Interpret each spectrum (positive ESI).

{"id": 1, "charge": "1+", "pepmass": 229.1429, "productMz": [211.134, 147.065, 129.085, 193.125, 111.077, 199.084, 83.111, 185.110, 141.106], "RelativeIntensity": [100, 45, 36, 12, 7, 6, 5, 4, 4], "assignment": ["C12H19O3+ (loss of H2O)", "C6H11O4+ (loss of C6H10)", "", "", "", "", "", "", ""]}
Result: Tentative composition C12H21O4+. This scan alone may not settle the call. RT 8.4 min.

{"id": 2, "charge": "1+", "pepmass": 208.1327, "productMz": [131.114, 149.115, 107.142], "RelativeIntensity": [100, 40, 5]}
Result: Tentative composition C12H18NO2+. This scan alone may not settle the call. Some main peaks are unassigned, so the spectrum may be mixed. RT 8.4 min.

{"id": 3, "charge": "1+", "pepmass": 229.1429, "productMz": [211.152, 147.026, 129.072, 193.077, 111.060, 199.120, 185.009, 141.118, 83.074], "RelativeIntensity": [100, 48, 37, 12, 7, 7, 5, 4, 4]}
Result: Composition C12H21O4+; not identified further. This scan alone may not settle the call. Some main peaks are unassigned, so the spectrum may be mixed. RT 8.4 min.

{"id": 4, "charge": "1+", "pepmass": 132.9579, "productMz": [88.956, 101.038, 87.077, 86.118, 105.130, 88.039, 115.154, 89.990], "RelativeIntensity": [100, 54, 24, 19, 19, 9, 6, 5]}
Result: Likely inorganic or metal-containing ion. This scan alone may not settle the call. RT 8.4 min.

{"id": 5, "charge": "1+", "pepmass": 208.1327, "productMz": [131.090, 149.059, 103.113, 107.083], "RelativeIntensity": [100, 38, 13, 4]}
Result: Composition C12H18NO2+; not identified further. Some main peaks are unassigned, so the spectrum may be mixed. RT 8.5 min.

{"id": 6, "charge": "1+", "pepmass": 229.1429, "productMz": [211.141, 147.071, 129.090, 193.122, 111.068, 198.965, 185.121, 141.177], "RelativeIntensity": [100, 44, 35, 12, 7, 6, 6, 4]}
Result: Tentative composition C12H21O4+. This scan alone may not settle the call. Some main peaks are unassigned, so the spectrum may be mixed. RT 8.5 min.

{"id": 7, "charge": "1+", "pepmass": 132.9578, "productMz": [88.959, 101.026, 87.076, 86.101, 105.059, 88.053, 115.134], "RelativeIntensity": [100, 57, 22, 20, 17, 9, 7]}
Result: Likely inorganic or metal-containing ion. This scan alone may not settle the call. RT 8.5 min.

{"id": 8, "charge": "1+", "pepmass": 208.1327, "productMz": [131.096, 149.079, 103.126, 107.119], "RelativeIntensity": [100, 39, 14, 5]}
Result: Tentative composition C12H18NO2+. This scan alone may not settle the call. RT 8.5 min.

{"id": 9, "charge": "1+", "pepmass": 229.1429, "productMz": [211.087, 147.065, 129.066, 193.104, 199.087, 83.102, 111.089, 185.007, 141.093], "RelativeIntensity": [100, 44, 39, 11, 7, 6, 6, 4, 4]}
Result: Composition C12H21O4+; not identified further. This scan alone may not settle the call. Some main peaks are unassigned, so the spectrum may be mixed. RT 8.5 min.

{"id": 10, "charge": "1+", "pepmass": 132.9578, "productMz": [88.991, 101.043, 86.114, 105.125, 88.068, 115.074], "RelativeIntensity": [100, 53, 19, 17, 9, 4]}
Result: Likely inorganic or metal-containing ion. This scan alone may not settle the call. RT 8.5 min.

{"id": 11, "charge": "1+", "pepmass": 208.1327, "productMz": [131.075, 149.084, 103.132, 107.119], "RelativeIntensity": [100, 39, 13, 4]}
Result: Tentative composition C12H18NO2+. This scan alone may not settle the call. Some main peaks are unassigned, so the spectrum may be mixed. RT 8.5 min.

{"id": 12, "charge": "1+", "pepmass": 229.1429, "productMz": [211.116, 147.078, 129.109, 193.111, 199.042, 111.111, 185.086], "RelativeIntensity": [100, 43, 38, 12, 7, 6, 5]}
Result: Tentative composition C12H21O4+. This scan alone may not settle the call. Some main peaks are unassigned, so the spectrum may be mixed. RT 8.5 min.

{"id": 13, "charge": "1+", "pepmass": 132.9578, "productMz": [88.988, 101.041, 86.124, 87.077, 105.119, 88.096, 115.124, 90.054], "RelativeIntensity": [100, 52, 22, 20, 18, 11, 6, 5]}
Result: Likely inorganic or metal-containing ion. This scan alone may not settle the call. RT 8.5 min.

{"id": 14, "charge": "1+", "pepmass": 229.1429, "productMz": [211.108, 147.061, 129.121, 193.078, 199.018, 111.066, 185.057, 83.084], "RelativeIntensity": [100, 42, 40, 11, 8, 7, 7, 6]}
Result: Tentative composition C12H21O4+. This scan alone may not settle the call. Some main peaks are unassigned, so the spectrum may be mixed. RT 8.5 min.

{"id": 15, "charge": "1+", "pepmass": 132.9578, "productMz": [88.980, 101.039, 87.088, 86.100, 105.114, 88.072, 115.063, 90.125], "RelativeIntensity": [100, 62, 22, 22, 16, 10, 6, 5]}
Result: Likely inorganic or metal-containing ion. This scan alone may not settle the call. RT 8.5 min.

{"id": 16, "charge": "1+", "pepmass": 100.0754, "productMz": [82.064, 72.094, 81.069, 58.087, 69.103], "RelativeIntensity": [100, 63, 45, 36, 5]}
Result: Tentative composition C5H10NO+. Some main peaks are unassigned, so the spectrum may be mixed. RT 8.5 min.

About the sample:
Sample origin: Homo sapiens
MS platform: LTQ Orbitrap Velos (Thermo Scientific)
Study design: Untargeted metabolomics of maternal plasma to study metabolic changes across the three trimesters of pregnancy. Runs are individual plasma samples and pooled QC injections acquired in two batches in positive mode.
Material: maternal plasma
Dataset: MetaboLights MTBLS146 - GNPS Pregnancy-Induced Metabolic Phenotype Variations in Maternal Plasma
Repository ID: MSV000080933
